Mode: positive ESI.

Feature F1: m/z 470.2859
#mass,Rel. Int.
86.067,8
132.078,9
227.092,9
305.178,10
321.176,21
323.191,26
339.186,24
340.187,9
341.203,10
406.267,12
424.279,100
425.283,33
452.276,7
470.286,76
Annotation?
Mass differences fit CH2O2 to 424.279, CH2O2 + H2O to 406.267. It comes off at 3.8 min.

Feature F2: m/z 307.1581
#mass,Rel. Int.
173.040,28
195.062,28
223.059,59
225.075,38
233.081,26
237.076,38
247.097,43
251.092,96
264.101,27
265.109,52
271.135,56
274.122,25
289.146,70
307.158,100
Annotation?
Mass differences fit H2O to 289.146, 2 H2O to 271.135. It comes off at 3.9 min.

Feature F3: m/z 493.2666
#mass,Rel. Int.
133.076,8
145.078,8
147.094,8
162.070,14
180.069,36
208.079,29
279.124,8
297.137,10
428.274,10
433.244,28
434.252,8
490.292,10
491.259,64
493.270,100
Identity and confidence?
Mass differences fit C2H4O2 to 433.244. Fragments with one fitting formula: 133.076 C8H9N2+. It comes off at 3.9 min.

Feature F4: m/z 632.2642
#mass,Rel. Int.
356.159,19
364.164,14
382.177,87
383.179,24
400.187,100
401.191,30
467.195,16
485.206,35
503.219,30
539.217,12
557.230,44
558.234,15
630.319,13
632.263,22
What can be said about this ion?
Ranked ion formulas (unconfirmed): C31H42N3O9S+ (92% of fragment height). Mass differences fit C2H5NO2 to 557.230, C5H7NO3 to 503.219. It comes off at 3.9 min.

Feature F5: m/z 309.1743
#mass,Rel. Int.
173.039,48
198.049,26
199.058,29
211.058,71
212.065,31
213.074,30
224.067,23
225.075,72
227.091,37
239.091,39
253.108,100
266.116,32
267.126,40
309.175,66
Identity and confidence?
Mass differences fit C3H6 to 267.126. It comes off at 4.0 min.

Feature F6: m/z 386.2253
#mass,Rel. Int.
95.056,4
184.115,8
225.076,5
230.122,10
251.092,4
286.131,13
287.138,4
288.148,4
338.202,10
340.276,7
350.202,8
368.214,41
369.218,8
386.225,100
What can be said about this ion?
Mass differences fit H2O to 368.214, 2 H2O to 350.202. It comes off at 4.0 min.

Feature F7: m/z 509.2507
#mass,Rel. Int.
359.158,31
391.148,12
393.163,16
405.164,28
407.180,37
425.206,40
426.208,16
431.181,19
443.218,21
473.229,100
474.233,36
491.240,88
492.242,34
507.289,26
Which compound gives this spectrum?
Ion formula probably C25H37N2O9+. It comes off at 4.0 min.
Peak assignments: 359.158 = C16H25NO8+• | 405.164 = C20H25N2O7+ (loss of C5H12O2) | 407.180 = C20H27N2O7+ (loss of C5H10O2) | 425.206 = C24H29N2O5+ (loss of CH8O4) | 431.181 = C22H27N2O7+ (loss of C3H10O2) | 443.218 = C24H31N2O6+ (loss of CH6O3) | 473.229 = C25H33N2O7+ (loss of 2 H2O) | 491.240 = C25H35N2O8+ (loss of H2O)

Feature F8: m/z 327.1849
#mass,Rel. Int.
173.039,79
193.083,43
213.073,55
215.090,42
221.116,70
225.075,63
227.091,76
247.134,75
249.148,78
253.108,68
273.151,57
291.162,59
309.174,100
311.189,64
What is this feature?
Ranked ion formulas (unconfirmed): C16H28N2O3P+ (49% of fragment height). Mass differences fit H2O to 309.174, 2 H2O to 291.162. It comes off at 4.0 min.

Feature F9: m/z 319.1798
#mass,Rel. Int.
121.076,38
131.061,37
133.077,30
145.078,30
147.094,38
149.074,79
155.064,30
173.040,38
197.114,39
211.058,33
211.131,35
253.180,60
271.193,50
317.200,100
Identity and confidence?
Fragments with one fitting formula: 121.076 C7H9N2+. It comes off at 4.1 min.

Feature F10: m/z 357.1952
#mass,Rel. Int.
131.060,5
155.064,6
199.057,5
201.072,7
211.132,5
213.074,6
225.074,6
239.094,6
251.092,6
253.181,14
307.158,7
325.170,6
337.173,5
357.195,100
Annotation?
Fragments with one fitting formula: 131.060 C8H7N2+. It comes off at 4.3 min.

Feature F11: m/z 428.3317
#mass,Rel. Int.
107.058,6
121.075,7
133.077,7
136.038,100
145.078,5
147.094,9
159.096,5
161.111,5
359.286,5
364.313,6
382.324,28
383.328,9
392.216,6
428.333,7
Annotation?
Mass differences fit CH2O2 to 382.324. Fragments with one fitting formula: 121.075 C7H9N2+. It comes off at 4.3 min.

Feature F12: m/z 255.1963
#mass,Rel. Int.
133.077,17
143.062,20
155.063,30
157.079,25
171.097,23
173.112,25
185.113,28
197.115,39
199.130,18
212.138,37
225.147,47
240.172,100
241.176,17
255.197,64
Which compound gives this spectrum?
Ion formula probably C15H27O3+. Some main peaks are unassigned, so the spectrum may be mixed. It comes off at 4.6 min.

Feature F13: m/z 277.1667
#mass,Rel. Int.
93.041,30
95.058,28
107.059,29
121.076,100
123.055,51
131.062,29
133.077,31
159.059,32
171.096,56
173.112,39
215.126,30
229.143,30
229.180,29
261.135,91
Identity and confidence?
Fragments with one fitting formula: 121.076 C7H9N2+. It comes off at 4.7 min.

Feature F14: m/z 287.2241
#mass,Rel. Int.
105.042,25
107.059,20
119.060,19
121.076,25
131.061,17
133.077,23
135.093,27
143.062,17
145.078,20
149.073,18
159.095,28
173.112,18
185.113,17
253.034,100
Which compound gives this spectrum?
Fragments with one fitting formula: 121.076 C7H9N2+, 119.060 C7H7N2+. It comes off at 4.7 min.

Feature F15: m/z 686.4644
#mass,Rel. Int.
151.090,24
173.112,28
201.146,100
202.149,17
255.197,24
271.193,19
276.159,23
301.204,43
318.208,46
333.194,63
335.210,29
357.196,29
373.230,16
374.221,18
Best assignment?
Unknown. It comes off at 4.8 min.

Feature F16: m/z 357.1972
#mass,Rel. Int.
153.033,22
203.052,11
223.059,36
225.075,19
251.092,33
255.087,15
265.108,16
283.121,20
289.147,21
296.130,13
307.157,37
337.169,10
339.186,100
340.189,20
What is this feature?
Ion formula probably C24H25N2O+. Some main peaks are unassigned, so the spectrum may be mixed. It comes off at 4.8 min.

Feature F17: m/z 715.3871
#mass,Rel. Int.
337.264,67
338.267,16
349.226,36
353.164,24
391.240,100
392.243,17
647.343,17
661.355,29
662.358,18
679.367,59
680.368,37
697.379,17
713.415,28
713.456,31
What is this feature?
Mass differences fit 2 H2O to 679.367, 3 H2O to 661.355. It comes off at 4.9 min.

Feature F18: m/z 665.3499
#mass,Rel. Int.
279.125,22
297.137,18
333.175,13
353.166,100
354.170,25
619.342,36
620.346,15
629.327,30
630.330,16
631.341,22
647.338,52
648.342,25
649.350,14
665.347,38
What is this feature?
Mass differences fit H2O to 647.338, 2 H2O to 629.327, CH2O2 to 619.342. It comes off at 5.3 min.

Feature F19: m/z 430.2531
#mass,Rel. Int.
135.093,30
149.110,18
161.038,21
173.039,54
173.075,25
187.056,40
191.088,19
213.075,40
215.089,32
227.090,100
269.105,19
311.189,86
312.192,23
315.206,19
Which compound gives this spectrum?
No confident match or formula. It comes off at 5.3 min.

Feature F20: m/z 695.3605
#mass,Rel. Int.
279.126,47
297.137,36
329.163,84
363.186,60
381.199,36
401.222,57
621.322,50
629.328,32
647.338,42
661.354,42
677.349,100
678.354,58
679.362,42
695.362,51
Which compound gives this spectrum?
Ion formula probably C44H47N4O4+. It comes off at 5.4 min.
Peak assignments: 279.126 = C18H17NO2+• | 297.137 = C21H17N2+ | 363.186 = C26H23N2+ | 401.222 = C26H29N2O2+ | 621.322 = C41H41N4O2+ (loss of C3H6O2) | 629.328 = C43H41N4O+ (loss of CH6O3) | 647.338 = C43H43N4O2+ (loss of CH4O2) | 677.349 = C44H45N4O3+ (loss of H2O) | 678.354 = C44H46N4O3+• | 695.362 = precursor
Chance of each structure for C44H46N4O4 [M+H]+: CC1=C(CCO)c2cc3[nH]c(c(C)c3CCO)c(-c3ccccc3)c3[nH]c(cc4nc(c(-c5ccccc5)c1n2)C(C)=C4CCO)c(CCO)c3C (0.20) | other (0.80)

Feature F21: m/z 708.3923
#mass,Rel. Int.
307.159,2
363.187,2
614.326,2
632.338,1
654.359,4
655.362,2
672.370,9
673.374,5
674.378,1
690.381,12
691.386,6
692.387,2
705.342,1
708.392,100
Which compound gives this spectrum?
Ion formula probably C44H54NO7+. Another ion of the same compound would help confirm this. It comes off at 5.4 min.
Peak assignments: 614.326 = C41H44NO4+ (loss of C3H10O3) | 632.338 = C41H46NO5+ (loss of C3H8O2) | 654.359 = C44H48NO4+ (loss of 3 H2O) | 672.370 = C44H50NO5+ (loss of 2 H2O) | 690.381 = C44H52NO6+ (loss of H2O) | 691.386 = C44H53NO6+• | 708.392 = precursor

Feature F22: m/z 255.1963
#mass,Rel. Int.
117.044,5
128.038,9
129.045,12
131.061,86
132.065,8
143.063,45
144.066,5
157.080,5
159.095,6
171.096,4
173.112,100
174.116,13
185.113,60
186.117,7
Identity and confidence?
No confident match or formula. It comes off at 5.5 min.

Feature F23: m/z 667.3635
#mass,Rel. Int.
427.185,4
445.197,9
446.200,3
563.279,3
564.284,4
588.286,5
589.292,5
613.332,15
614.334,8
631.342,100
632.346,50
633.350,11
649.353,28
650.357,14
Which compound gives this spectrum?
C42H51O7+; most likely C42H50O7 as [M+H]+. No structure assigned. It comes off at 5.5 min.
Peak assignments: 589.292 = C39H41O5+ (loss of C3H10O2) | 613.332 = C42H45O4+ (loss of 3 H2O) | 631.342 = C42H47O5+ (loss of 2 H2O) | 649.353 = C42H49O6+ (loss of H2O)

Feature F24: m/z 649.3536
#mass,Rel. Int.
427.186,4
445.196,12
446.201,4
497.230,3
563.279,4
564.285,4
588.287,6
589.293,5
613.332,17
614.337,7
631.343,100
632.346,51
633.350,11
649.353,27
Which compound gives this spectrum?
Ion formula probably C42H49O6+. Another ion of the same compound would help confirm this. It comes off at 5.5 min.
Peak assignments: 563.279 = C37H39O5+ (loss of C5H10O) | 589.293 = C39H41O5+ (loss of C3H8O) | 613.332 = C42H45O4+ (loss of 2 H2O) | 631.343 = C42H47O5+ (loss of H2O) | 632.346 = C42H48O5+• | 649.353 = precursor

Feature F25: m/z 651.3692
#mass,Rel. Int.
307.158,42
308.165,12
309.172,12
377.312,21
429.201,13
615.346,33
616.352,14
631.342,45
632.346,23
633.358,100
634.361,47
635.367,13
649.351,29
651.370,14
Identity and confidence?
Mass differences fit H2O to 633.358, 2 H2O to 615.346. It comes off at 5.7 min.

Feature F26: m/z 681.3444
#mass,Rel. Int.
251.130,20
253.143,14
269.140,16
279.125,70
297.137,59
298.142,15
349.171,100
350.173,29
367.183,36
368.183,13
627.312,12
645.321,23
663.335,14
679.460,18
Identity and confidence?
Mass differences fit H2O to 663.335, 2 H2O to 645.321, 3 H2O to 627.312. It comes off at 5.9 min.

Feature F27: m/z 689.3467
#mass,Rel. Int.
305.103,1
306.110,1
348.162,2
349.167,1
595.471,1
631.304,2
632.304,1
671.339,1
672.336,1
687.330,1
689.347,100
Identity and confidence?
Ion formula probably C42H50NaO7+. Another ion of the same compound would help confirm this. It comes off at 5.9 min.

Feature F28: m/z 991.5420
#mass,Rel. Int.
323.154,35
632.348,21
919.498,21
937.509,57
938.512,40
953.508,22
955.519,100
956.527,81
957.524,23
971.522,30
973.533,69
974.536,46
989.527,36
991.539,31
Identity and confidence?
Mass differences fit H2O to 973.533, 2 H2O to 955.519, 3 H2O to 937.509. It comes off at 6.1 min.

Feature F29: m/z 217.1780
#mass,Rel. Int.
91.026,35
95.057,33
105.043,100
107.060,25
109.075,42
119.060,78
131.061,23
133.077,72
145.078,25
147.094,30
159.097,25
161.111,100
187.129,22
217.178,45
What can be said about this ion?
Unassigned. It comes off at 6.1 min.

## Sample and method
Sample origin: Tricholoma pardinum
Mass spectrometer: impact HD
Study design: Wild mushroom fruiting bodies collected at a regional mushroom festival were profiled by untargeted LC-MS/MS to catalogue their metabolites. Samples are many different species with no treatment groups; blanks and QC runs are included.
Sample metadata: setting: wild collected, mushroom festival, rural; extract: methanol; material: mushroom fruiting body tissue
Study: Mount Pisgah Mushrooms 2019 Samples
Keywords: Mushrooms, Mount Pisgah
Repository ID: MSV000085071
